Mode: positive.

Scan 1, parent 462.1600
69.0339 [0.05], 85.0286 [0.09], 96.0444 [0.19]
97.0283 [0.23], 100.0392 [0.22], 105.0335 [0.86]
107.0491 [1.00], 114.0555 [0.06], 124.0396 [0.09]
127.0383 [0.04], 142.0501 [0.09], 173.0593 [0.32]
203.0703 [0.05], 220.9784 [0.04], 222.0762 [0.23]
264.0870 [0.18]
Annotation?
Fragment formulas: 222.0762 C11H12NO4+, 173.0593 C11H9O2+, 107.0491 C7H7O+, 105.0335 C7H5O+, 100.0392 C4H6NO2+, 97.0283 C5H5O2+. C19H28NO12+; most likely C19H27NO12 as [M+H]+. No structure assigned. (p = 0.76). Eluted at 1.2 min.

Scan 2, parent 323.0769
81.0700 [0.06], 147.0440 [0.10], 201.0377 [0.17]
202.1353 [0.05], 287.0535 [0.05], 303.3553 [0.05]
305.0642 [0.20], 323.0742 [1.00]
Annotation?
Ion formula probably C15H15O8+. (p = 0.70). Eluted at 1.3 min.
Structure candidates for C15H14O8 [M+H]+, most likely first: Penialidin E, COc1c(O)cc2c(=O)c3c(oc2c1C(=O)O)CC(C)(O)OC3: 12%; other: 88%

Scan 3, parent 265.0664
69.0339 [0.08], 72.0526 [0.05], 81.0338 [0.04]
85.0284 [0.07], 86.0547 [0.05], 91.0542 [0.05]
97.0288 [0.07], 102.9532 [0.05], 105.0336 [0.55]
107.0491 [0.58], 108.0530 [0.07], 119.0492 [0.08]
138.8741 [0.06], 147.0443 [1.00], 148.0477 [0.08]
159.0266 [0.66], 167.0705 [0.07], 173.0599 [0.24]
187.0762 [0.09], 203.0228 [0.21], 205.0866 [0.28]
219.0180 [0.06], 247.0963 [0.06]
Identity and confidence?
By mass alone: 97.0288 C5H5O2+, 85.0284 C4H5O2+, 69.0339 C4H5O+. No confident formula. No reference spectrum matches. Eluted at 1.6 min.

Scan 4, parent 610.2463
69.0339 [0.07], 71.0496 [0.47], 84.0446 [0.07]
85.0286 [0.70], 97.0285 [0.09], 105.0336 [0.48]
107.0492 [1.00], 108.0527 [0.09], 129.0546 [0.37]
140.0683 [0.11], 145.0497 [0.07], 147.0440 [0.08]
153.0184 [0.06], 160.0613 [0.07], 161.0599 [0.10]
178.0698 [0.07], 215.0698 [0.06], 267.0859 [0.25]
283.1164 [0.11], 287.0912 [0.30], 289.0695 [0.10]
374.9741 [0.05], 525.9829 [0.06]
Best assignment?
By mass alone: 85.0286 C4H5O2+, 84.0446 C4H6NO+, 71.0496 C4H7O+, 69.0339 C4H5O+. Tentative formulas, best first: C29H40NO13+, score 0.10. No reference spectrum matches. Eluted at 1.6 min.

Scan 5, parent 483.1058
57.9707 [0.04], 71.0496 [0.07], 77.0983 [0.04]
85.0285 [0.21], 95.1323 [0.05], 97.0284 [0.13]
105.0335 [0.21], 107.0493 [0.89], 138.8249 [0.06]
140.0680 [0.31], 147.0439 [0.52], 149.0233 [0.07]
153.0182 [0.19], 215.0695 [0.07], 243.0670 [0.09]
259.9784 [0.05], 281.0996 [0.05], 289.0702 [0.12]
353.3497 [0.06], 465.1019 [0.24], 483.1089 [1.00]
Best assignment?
By mass alone: 85.0285 C4H5O2+, 71.0496 C4H7O+. No confident formula. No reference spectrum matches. Eluted at 1.6 min.

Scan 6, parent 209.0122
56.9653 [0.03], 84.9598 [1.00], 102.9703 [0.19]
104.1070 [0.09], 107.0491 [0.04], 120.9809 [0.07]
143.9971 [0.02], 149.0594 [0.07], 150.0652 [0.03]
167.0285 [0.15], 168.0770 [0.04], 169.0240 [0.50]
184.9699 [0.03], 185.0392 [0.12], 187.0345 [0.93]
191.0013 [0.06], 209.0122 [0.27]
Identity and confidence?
No confident formula. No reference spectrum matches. Eluted at 1.2 min.

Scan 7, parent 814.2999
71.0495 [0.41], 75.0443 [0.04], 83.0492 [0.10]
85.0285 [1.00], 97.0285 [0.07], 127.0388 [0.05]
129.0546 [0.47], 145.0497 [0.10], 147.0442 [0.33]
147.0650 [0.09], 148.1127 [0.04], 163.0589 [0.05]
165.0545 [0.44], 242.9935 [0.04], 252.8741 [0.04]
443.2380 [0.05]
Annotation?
By mass alone: 85.0285 C4H5O2+, 71.0495 C4H7O+. No confident formula. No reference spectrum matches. Eluted at 1.6 min.

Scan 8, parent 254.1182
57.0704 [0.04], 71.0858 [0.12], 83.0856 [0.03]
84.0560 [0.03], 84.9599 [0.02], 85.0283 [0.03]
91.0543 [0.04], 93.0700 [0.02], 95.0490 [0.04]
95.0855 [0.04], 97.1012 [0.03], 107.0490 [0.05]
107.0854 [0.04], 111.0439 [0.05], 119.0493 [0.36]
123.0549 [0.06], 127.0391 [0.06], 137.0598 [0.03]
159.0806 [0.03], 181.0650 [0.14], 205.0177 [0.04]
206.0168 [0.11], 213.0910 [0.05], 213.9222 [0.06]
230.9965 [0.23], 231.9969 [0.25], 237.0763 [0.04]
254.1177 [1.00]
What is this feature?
Ion formula probably C16H16NO2+. Another ion of the same compound would help confirm this. Eluted at 1.2 min.

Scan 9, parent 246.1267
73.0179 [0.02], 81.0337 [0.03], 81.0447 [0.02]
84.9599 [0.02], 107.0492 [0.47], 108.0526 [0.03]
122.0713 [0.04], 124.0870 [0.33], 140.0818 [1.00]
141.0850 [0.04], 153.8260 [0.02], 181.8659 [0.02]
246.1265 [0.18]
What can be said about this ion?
Tentative formulas, best first: C10H20N3O2S+, score 0.61. The first would be C10H19N3O2S as [M+H]+. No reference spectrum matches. Eluted at 1.3 min.

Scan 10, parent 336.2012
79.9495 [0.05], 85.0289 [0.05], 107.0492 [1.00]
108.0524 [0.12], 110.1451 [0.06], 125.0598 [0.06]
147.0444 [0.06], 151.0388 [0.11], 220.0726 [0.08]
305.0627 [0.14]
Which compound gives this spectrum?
By mass alone: 85.0289 C4H5O2+. Tentative formulas, best first: C15H30NO7+, score 0.22. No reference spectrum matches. Eluted at 1.5 min.

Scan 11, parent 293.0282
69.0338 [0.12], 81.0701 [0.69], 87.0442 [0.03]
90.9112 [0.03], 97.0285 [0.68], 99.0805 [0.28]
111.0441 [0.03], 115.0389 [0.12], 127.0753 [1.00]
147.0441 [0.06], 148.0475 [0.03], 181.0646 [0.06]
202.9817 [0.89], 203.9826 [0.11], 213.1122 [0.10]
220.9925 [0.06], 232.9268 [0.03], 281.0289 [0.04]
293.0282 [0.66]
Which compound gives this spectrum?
By mass alone: 115.0389 C5H7O3+, 81.0701 C6H9+. No confident formula. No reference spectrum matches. Eluted at 1.2 min.

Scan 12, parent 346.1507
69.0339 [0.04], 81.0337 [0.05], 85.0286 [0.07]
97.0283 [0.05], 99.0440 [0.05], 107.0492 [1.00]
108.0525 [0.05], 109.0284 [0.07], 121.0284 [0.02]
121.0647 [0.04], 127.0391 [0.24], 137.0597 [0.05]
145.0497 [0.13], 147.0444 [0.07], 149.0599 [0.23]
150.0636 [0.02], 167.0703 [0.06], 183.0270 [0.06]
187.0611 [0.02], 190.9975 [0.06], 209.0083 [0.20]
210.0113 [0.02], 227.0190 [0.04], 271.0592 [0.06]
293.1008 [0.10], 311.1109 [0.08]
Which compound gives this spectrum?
By mass alone: 85.0286 C4H5O2+. Tentative formulas, best first: C15H24NO8+, score 0.14. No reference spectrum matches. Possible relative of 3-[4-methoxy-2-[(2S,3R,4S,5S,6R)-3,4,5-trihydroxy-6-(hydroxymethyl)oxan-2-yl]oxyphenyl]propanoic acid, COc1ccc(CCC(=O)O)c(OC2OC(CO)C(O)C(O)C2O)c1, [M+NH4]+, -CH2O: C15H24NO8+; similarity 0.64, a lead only. Eluted at 1.6 min.

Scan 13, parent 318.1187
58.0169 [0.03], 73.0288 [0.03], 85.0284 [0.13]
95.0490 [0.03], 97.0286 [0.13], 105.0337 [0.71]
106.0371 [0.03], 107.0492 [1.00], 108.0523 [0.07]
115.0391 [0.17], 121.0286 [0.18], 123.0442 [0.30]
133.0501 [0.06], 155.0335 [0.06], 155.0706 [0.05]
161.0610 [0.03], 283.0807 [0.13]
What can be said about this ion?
Precursor loses H2O + NH3 to 283.0807, C8H13NO5 to 115.0391. Ion formula probably C13H20NO8+. Another ion of the same compound would help confirm this. (p = 0.60). Eluted at 1.3 min.

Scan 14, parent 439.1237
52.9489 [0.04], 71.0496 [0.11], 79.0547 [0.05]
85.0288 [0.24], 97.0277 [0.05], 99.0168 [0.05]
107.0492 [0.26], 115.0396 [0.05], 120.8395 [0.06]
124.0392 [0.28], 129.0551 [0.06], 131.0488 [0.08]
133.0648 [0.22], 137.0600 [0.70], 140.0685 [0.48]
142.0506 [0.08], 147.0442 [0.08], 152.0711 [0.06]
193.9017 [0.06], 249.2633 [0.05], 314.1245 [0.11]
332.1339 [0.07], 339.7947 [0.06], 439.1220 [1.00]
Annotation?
By mass alone: 152.0711 C8H10NO2+, 142.0506 C6H8NO3+, 129.0551 C6H9O3+, 115.0396 C5H7O3+, 85.0288 C4H5O2+, 79.0547 C6H7+, 71.0496 C4H7O+. Tentative formulas, best first: C21H19N4O7+, score 0.08. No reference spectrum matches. Eluted at 1.5 min.

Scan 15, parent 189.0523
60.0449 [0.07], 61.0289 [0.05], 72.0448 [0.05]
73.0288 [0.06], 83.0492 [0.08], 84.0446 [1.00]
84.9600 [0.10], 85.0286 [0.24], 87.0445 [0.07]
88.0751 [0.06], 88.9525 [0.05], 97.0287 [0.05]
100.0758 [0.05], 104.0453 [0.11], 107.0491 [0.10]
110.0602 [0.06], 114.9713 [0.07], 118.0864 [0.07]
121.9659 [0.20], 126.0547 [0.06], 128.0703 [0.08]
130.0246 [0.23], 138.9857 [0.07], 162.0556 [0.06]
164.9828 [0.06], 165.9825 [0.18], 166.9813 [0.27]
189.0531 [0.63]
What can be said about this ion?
Ion formula C9H10NaO3+; adduct and structure open. Another ion of the same compound would help confirm this. Some main peaks are unassigned, so the spectrum may be mixed. Eluted at 1.4 min.

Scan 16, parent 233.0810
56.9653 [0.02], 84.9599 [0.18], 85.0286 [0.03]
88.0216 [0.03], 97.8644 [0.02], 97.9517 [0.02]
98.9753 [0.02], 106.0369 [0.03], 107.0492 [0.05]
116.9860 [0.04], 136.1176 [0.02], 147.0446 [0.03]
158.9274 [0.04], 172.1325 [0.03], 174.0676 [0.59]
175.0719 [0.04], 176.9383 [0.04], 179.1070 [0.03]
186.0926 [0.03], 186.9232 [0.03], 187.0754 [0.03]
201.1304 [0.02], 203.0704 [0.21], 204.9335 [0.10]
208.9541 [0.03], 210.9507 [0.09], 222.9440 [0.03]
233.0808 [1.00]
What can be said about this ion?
Precursor loses CH2O to 203.0704. C13H13O4+; most likely C13H12O4 as [M+H]+. No structure assigned. (p = 0.78). Eluted at 1.6 min.
Structure candidates for C13H12O4 [M+H]+, most likely first: 6,7-dimethoxynaphthalene-2-carboxylic acid, COc1cc2ccc(C(=O)O)cc2cc1OC: 10%; other: 90%

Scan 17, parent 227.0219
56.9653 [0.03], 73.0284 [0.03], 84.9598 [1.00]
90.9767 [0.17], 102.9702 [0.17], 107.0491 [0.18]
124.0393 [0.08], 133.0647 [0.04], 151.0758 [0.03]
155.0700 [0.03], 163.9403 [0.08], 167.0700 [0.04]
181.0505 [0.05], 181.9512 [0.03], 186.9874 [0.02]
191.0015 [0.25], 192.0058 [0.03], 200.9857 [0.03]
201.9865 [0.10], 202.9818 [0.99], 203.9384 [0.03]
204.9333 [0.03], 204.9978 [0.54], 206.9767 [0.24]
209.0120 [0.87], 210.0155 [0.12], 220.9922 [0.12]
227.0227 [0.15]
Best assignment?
Precursor loses H2O to 209.0120, 2 H2O to 191.0015. No confident formula. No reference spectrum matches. Eluted at 1.2 min.

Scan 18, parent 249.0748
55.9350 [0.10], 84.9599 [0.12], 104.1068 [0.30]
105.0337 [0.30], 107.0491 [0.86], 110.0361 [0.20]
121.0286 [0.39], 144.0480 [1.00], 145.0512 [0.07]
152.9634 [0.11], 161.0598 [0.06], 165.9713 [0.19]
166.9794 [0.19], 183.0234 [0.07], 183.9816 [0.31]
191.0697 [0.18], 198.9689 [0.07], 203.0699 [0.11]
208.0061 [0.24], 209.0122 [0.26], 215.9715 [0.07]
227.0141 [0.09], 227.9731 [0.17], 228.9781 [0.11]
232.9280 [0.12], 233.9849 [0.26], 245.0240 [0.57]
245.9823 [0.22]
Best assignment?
Precursor loses CH2O2 to 203.0699. Ion formula probably C11H14NaO5+. Another ion of the same compound would help confirm this. Some main peaks are unassigned, so the spectrum may be mixed. Eluted at 1.3 min.

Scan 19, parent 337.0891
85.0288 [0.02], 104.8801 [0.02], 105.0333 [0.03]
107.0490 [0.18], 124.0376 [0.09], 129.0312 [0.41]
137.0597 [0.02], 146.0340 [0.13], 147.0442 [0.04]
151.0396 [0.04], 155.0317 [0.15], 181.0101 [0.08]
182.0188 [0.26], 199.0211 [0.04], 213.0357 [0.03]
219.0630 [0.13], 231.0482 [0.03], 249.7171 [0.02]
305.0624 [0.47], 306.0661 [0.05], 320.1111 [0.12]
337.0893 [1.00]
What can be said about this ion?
Precursor loses CH4O to 305.0624. Fragment formulas: 305.0624 C13H14NaO7+, 155.0317 C5H8NaO4+, 129.0312 C7H6NaO+, 107.0490 C7H7O+. Ion formula probably C14H18NaO8+. (p = 0.66). Eluted at 1.5 min.

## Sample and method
Organism: Mus musculus
MS platform: Q Exactive
Preparation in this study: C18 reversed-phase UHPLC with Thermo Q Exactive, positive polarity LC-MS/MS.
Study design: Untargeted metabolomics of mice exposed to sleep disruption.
Strain: C57BL/6N
Method: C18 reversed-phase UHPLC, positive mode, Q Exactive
Treatment: sleep disruption (group not specified)
Study: ONR MouseStudy
Tags: Sleep disruption
